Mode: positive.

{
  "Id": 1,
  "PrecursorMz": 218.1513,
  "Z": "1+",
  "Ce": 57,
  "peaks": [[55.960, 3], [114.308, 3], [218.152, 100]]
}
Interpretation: Ion formula C12H21NNaO+; adduct and structure open. This ion alone may not settle the call. RT = 7.7 min

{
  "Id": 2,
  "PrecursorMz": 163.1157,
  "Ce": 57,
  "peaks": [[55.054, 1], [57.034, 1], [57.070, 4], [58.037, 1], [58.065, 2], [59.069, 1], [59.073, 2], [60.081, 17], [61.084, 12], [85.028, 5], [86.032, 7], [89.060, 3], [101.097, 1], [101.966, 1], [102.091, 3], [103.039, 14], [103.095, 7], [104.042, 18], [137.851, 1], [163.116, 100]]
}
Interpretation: Ion formula C7H16NO3+; adduct and structure open. Likely class: Organonitrogen compounds. The selected precursor is its M+1 isotope peak. Confidence 0.98. RT = 7.8 min

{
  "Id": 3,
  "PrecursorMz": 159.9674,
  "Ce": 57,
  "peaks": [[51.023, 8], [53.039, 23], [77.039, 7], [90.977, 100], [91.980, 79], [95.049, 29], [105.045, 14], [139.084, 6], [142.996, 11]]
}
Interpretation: Unknown. RT = 7.8 min

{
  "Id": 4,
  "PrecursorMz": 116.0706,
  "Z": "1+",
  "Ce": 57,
  "peaks": [[70.065, 100, "C4H8N+ (CH2O2 lost)"], [116.071, 17, "C5H10NO2+ precursor"]]
}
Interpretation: Likely formula C5H9NO2 ([M+H]+, ion C5H10NO2+). Likely class: Carboxylic acids and derivatives. This scan alone may not settle the call. Confidence 0.71. RT = 7.8 min.
Structure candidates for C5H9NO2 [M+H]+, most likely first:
- Proline, O=C(O)C1CCCN1 (0.31)
- none of these (0.69)

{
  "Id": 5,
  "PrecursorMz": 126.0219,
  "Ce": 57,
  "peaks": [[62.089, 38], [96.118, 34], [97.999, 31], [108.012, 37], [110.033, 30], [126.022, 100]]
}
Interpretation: Ion formula probably C2H8NO3S+. The spectrum may be mixed. RT = 7.8 min

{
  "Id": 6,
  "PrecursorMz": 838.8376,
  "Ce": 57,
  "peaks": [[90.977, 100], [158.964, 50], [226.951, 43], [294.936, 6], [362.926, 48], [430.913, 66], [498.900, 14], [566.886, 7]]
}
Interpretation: Likely salt cluster ion: C12H8O20F6Na11+. Confidence 0.72. RT = 7.8 min

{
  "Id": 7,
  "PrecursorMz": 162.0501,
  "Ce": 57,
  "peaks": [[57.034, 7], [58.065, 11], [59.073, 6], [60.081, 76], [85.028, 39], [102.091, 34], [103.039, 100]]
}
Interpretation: Not annotated. The spectrum may be mixed. RT = 7.8 min

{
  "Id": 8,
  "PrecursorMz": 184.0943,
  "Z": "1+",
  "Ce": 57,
  "peaks": [[116.070, 3], [125.021, 100, "C4H6NaO3+ (C3H9N lost)"], [184.094, 39, "C7H15NNaO3+ precursor"]]
}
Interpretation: Ion formula probably C7H15NNaO3+. Confidence 0.82. RT = 7.8 min

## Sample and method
Source: Homo sapiens
Instrument: Thermo Q Exactive HF hybrid Orbitrap
Material: A549 cells
Treatment: mock infection (DMEM only)
Strain: A549
Time: 4 days
Sample metadata: genotype: Human
Project: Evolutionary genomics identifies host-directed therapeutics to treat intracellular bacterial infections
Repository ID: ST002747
